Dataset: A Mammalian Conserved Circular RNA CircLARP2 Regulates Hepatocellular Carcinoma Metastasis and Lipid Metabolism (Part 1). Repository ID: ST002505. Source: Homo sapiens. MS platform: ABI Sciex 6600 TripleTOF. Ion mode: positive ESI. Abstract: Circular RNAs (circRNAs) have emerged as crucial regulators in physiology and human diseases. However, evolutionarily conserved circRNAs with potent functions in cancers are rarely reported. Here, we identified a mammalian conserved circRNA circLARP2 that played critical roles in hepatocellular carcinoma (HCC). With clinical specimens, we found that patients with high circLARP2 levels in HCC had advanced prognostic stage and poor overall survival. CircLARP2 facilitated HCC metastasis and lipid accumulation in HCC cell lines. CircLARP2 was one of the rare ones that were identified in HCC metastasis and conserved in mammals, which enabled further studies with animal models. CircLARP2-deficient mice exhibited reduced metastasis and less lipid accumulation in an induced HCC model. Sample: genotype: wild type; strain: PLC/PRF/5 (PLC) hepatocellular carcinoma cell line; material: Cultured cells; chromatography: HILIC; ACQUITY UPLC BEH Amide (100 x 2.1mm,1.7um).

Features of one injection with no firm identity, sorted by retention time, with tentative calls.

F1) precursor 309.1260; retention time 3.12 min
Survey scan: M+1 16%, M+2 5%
128.0540=999 = C6H10NS+ | 174.0584=540 = C7H12NO2S+ (piece *CC1NC(C(=O)O)C(C)(C)S1)
91.0538=240 = C7H7+ benzyl/tropylium | 100.0372=196
136.0823=156 | 59.0636=136
263.1261=91 | 177.1102=90
146.0667=80 | 87.0257=56 = C4H7S+
58.9988=42 | 86.0076=42
102.0344=42 = C7H4N+ | 104.0543=42
111.0929=42 = C6H11N2+ | 113.0341=42 = C4H5N2O2+
115.0178=42 | 145.0782=42 = C6H13N2S+
60.0439=28 | 82.0291=28
95.0702=28 | 116.0737=28
159.0924=28 | 160.0759=28
164.0489=28 | 309.1260=28 = C15H21N2O3S+ (precursor)
Annotation: Likely benzylpenilloic acid, CC1(C)SC(CNC(=O)Cc2ccccc2)NC1C(=O)O (C15H20N2O3S, [M+H]+). Class: Carboxylic acids and derivatives. Estimated probability 0.75.
Chance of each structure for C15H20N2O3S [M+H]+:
  0.75 benzylpenilloic acid, CC1(C)SC(CNC(=O)Cc2ccccc2)NC1C(=O)O
  0.25 none of these

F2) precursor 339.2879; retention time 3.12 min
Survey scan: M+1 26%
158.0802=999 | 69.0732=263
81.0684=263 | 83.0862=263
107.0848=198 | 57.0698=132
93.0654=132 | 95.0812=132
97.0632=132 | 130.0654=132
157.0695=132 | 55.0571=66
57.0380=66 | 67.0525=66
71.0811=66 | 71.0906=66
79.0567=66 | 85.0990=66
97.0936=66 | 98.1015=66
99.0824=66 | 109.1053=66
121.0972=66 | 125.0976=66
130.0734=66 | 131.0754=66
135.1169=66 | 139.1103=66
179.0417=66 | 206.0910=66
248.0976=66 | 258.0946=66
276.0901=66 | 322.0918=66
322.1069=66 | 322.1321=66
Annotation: Tentative composition C21H39O3+. May be an in-source fragment. Much of the strong signal is not assigned to this ion.

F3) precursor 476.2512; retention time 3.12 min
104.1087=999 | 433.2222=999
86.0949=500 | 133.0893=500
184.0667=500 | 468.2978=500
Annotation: The ion is C21H44KNO6P+. Another ion of the same compound would help confirm this. The spectrum may be mixed.

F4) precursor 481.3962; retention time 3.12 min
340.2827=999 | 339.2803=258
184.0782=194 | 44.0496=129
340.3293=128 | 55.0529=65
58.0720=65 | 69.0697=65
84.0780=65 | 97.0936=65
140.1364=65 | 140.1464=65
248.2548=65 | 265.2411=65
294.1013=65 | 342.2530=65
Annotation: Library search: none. No formula scored well. By mass alone: 69.0697 C5H9+, 55.0529 C4H7+, 44.0496 C2H6N+. The spectrum may be mixed.

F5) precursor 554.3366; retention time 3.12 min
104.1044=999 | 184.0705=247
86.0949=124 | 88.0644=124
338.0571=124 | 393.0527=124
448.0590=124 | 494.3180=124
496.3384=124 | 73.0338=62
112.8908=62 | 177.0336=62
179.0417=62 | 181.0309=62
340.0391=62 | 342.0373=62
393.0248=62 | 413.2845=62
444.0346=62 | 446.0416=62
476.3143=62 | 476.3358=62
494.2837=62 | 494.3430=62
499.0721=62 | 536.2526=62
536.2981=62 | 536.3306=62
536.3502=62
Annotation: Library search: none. No formula scored well. By mass alone: 86.0949 C5H12N+. The spectrum may be mixed.

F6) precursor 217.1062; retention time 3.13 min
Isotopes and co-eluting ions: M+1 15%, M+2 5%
111.0440=999 = C6H7O2+ | 45.0334=586 = C2H5O+
83.0491=520 = C5H7O+ | 155.0717=382
55.0540=318 = C4H7+ | 85.0627=198
101.0658=198 | 84.0535=148
113.0580=148 = C6H9O2+ | 127.0795=148
69.0370=99 | 73.0314=99
89.0562=99 | 99.0418=99
113.0625=99 | 173.0846=99
43.0149=49 | 55.0175=49 = C3H3O+
67.0525=49 | 89.0178=49
137.0578=49 | 155.0524=49
Annotation: Likely Lactone G (AA-DEG), O=C1CCCCC(=O)OCCOCCO1 (C10H16O5, [M+H]+). Estimated probability 0.71.
Chance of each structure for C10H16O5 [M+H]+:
  0.71 Lactone G (AA-DEG), O=C1CCCCC(=O)OCCOCCO1
  0.29 none of these

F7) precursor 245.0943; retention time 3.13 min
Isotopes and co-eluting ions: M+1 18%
116.0161=999 = C4H6NOS+ | 58.9934=425
86.9890=340 = C3H3OS+ | 57.0698=170 = C4H9+
73.0110=170 = C3H5S+ | 86.0036=170
142.0643=170 = C10H8N+ | 142.0744=170
144.0088=170 | 57.9875=85
71.0456=85 | 76.0362=85
87.0389=85 | 88.0143=85
96.0827=85 | 100.0203=85 = C4H6NS+
113.0311=85 | 113.0401=85
130.0606=85 | 142.0593=85
162.0143=85
Annotation: Tentative composition C10H17N2O3S+. Estimated probability 0.59.
Chance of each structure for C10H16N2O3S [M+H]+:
  0.11 CCC(C)C1=NC(C(=O)NCC(=O)O)CS1 (in silico)
  0.89 none of these

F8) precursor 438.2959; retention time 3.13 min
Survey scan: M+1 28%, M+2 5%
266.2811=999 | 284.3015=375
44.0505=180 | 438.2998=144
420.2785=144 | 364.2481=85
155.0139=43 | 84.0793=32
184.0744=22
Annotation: Ion C21H45NO6P+, likely [M+H]+ of C21H44NO6P; structure open.

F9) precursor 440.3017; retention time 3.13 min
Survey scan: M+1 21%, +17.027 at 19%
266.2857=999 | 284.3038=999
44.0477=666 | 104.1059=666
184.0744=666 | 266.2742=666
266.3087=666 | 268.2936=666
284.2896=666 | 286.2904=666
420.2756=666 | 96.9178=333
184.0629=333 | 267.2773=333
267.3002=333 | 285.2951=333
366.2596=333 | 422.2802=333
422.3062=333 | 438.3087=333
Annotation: Tentative composition C21H45NO6P+. What was isolated is the M+2 isotope of that ion.

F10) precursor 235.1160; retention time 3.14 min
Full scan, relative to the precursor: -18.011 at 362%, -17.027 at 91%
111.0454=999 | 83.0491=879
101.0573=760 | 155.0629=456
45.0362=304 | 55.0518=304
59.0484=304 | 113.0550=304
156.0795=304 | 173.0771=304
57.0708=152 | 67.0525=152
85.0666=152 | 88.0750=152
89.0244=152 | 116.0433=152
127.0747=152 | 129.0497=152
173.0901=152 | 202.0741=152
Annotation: Ion C10H19O6+, likely [M+H]+ of C10H18O6; structure open. Much of the strong signal is not assigned to this ion.

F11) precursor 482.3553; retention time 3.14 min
104.1058=999 = C5H14NO+ | 184.0743=489
341.3020=114 = C21H41O3+ | 464.3134=77
44.0514=46 | 86.0962=46 = C5H12N+
60.0787=31 | 125.0065=31
299.2590=31 | 421.2036=31
478.3065=31
Annotation: Probably LPC O-16:0, C24H52NO6P, as [M+H]+. A better scan would help confirm this. Estimated probability 0.70. The spectrum may be mixed.

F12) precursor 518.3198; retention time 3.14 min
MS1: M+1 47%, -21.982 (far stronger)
104.1073=999 = C5H14NO+ | 184.0762=684 = C12H10NO+
459.2524=149 = C23H40O7P+ (loss of C3H9N) | 459.2705=99
500.3032=99 | 146.9868=50
185.0689=50 | 500.2843=50
Annotation: A weak lead: LPC 18:3, C26H48NO7P, [M+H]+. A better scan would help confirm this. Estimated probability 0.63.

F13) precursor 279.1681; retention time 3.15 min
120.0802=999 = C8H10N+ | 149.0178=677
201.0466=186 | 86.0922=85
57.0687=57 = C4H9+ | 93.0328=28
93.0654=28 | 103.0504=28
121.0245=28 | 132.0990=28
173.0494=28 | 233.1182=28
235.0898=28 | 252.0686=28
Annotation: Ion C15H23N2O3+, likely [M+H]+ of C15H22N2O3; structure open. Class: Carboxylic acids and derivatives. A better scan would help confirm this. Estimated probability 0.92.

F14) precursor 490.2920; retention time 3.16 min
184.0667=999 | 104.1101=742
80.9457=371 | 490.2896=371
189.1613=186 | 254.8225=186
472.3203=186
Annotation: The ion is C22H46NNaO7P+. Another ion of the same compound would help confirm this. Much of the strong signal is not assigned to this ion.

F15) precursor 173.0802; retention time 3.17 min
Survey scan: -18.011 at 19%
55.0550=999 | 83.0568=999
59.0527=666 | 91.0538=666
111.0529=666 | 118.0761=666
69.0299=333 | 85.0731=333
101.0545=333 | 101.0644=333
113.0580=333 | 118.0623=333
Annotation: Tentative composition C8H13O4+. Much of the strong signal is not assigned to this ion.

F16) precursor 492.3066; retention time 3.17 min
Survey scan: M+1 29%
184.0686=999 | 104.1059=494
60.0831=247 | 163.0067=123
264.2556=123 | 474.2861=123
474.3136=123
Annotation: The ion is C24H47NO7P+. A better scan would help confirm this. Much of the strong signal is not assigned to this ion.
